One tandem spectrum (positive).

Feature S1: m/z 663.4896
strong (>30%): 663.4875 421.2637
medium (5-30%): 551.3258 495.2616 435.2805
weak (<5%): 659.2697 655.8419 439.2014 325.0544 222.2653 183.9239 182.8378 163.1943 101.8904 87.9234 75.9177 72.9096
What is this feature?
[M+Na]+ of C36H68N2O7; a weak lead is Topostin D (D640), CCCCCCCCCCCCCC(CC(=O)NCC(=O)NC(CO)C(=O)O)OC(=O)CCCCCCCCCCCC(C)C or something close to it. Class: Carboxylic acids and derivatives. Confidence 0.51. RT 12.4 min.
Structure candidates for C36H68N2O7 [M+Na]+, most likely first: 0.19 CC(C)CCCCCCCCCCCC(=O)OC(CCCCCCCCCCC(C)C)CC(=O)NCC(=O)NC(CO)C(=O)O; 0.08 NAGlySer 15:0/16:0, CCCCCCCCCCCCCCC(=O)OC(CCCCCCCC)CCCCCCC(=O)NCC(=O)NC(CO)C(=O)O; 0.06 COC(=O)C(CO)NC(=O)CNC(=O)CC(CCCCCCCCCC(C)C)OC(=O)CCCCCCCCCCCC(C)C (in silico); 0.04 Topostin D (D640), CCCCCCCCCCCCCC(CC(=O)NCC(=O)NC(CO)C(=O)O)OC(=O)CCCCCCCCCCCC(C)C; 0.03 CC(C)CCCCCCCCCCCC(CC(=O)NCC(=O)NC(CO)C(=O)O)OC(=O)CCCCCCCCCCC(C)C (in silico); 0.60 none of these
Peak assignments: m/z 663.4875 C36H68N2NaO7+ (precursor); m/z 435.2805 C22H40N2NaO5+; m/z 421.2637 C21H38N2NaO5+

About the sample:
Source given for the study: environmental samples
Acquired on: LTQ Orbitrap Elite
Study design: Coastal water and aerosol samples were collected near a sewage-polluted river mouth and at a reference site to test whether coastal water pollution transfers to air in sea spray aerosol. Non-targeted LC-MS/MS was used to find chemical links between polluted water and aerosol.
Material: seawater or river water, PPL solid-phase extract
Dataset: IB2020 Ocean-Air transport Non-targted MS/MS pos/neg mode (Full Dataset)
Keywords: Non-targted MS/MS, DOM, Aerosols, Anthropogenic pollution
